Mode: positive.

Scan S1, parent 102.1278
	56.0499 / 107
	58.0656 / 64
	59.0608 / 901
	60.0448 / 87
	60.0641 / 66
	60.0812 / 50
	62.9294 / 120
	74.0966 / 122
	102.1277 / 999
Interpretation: Composition C6H16N+; not identified further. RT = 463 s

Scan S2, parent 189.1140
	66.0341 / 116 "C4H4N+"
	67.0294 / 396 "C3H3N2+"
	80.0497 / 245 "C5H6N+"
	106.9046 / 209
	107.0604 / 789 "C6H7N2+ (C4H6N2 lost)"
	108.0568 / 146
	108.9044 / 198
	118.9495 / 132
	119.9573 / 85
	120.9651 / 201
	121.9669 / 118
	121.9742 / 324
	122.0715 / 102 "C6H8N3+ (C4H5N lost)"
	123.9738 / 97
	124.0872 / 214 "C6H10N3+ (C4H3N lost)"
	125.9802 / 111
	136.9601 / 99
	147.0684 / 111
	147.9314 / 118
	148.0870 / 999 "C8H10N3+ (C2H3N lost)"
	148.9961 / 199
	149.0820 / 947 "C7H9N4+ (C3H4 lost)"
	149.9309 / 122
	150.0917 / 93
	165.0083 / 209
	167.0067 / 513
	173.0821 / 94 "C9H9N4+ (CH4 lost)"
	189.1137 / 854 "precursor"
Interpretation: Best ion formula, uncertain: C10H13N4+. This scan alone may not settle the call. Confidence 0.76. RT = 464 s

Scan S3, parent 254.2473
	55.0547 / 93 "C4H7+"
	57.0704 / 165 "C4H9+"
	60.0448 / 206 "C2H6NO+"
	69.0702 / 283 "C5H9+"
	71.0864 / 71 "C5H11+"
	83.0856 / 273 "C6H11+"
	85.1021 / 57 "C6H13+"
	97.1012 / 155 "C7H13+"
	111.1171 / 123 "C8H15+"
	125.1340 / 65
	146.9987 / 17
	165.0104 / 60
	167.0088 / 18
	172.0890 / 19
	185.8920 / 45
	192.0225 / 17
	195.2136 / 19
	212.2375 / 397 "C14H30N+ (C2H2O lost)"
	213.1155 / 19
	213.2440 / 72
	215.0379 / 27
	254.2475 / 999 "precursor"
Interpretation: Likely formula C16H31NO ([M+H]+, ion C16H32NO+). Confidence 0.79. RT = 464 s

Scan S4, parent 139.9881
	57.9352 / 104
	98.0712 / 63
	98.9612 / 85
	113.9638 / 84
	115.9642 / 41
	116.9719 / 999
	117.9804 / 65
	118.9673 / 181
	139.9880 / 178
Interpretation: Reads as inorganic or metal-containing ion. Confidence 0.80. RT = 465 s

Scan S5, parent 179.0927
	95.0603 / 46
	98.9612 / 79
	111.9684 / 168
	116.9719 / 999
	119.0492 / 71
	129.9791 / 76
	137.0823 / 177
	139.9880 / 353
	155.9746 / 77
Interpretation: Composition C8H11N4O+; not identified further. This scan alone may not settle the call. Some main peaks are unassigned, so the spectrum may be mixed. RT = 465 s

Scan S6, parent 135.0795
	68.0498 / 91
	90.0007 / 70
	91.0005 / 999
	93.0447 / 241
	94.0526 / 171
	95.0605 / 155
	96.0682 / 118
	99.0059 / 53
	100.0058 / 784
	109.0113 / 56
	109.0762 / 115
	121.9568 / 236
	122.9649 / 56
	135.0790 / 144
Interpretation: Best ion formula, uncertain: C9H11O+. May be an in-source fragment. Some main peaks are unassigned, so the spectrum may be mixed. RT = 465 s

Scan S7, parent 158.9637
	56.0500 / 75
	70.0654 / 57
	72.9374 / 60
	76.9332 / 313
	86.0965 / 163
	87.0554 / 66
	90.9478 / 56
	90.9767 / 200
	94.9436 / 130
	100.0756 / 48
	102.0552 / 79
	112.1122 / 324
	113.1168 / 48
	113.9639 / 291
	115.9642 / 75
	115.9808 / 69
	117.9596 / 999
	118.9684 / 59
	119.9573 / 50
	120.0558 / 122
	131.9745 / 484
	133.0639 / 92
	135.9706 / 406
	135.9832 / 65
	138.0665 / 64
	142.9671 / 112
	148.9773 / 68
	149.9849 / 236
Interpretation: Reads as inorganic or metal-containing ion. Confidence 0.80. RT = 466 s

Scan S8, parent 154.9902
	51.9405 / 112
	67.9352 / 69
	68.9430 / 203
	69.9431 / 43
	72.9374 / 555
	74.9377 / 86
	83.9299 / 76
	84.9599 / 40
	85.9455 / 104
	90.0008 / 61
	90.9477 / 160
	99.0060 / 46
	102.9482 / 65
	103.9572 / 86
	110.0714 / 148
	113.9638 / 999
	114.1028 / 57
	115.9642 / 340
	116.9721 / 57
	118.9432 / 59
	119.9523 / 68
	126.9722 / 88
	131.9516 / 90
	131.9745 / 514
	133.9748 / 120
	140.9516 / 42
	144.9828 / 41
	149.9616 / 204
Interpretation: Reads as inorganic or metal-containing ion. Confidence 0.80. RT = 466 s

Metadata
Organism or sample type: Mus musculus
Instrument: Q-Exactive
Preparation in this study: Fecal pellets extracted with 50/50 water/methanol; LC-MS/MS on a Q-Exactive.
Medium: high-fat diet
Genotype: LDLR knockout
Material: feces
Dose: 8 weeks
Cage: 2
Latitude and longitude as deposited: 32.84 N, 117.26 W
Time: collection 2
Treatment: intermittent hypoxia (IHH)
Setting: In chamber
Extract: 50/50 water/methanol
Project: Mouse Fecal Metabolites
